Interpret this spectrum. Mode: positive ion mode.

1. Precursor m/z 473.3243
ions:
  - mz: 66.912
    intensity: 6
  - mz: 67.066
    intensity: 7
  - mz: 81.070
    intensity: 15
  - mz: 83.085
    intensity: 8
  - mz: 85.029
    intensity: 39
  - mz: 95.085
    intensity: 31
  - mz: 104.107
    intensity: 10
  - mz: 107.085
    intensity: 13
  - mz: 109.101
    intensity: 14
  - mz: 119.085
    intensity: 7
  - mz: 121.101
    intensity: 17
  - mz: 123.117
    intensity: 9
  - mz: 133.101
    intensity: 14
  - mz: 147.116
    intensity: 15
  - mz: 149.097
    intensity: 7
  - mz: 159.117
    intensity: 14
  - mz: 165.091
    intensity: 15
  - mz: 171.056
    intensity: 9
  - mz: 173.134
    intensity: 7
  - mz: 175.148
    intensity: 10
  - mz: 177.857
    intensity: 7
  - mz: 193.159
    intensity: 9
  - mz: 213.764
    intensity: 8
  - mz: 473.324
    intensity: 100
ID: Best ion formula, uncertain: C29H45O5+. The call may need more than this one scan. It comes off at 5.8 min.
Assigned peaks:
81.070 = C6H9+
83.085 = C6H11+
85.029 = C4H5O2+
95.085 = C7H11+
107.085 = C8H11+
109.101 = C8H13+
119.085 = C9H11+
121.101 = C9H13+
123.117 = C9H15+
133.101 = C10H13+
147.116 = C11H15+
149.097 = C10H13O+
159.117 = C12H15+
165.091 = C10H13O2+
175.148 = C13H19+
193.159 = C13H21O+
473.324 = precursor

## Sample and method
Organism: Homo sapiens
Acquired on: Q Exactive
Preparation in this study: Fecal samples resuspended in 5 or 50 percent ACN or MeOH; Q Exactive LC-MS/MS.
Extract: 50% acetonitrile
Material: feces
Project: Fecal characterization test dataset
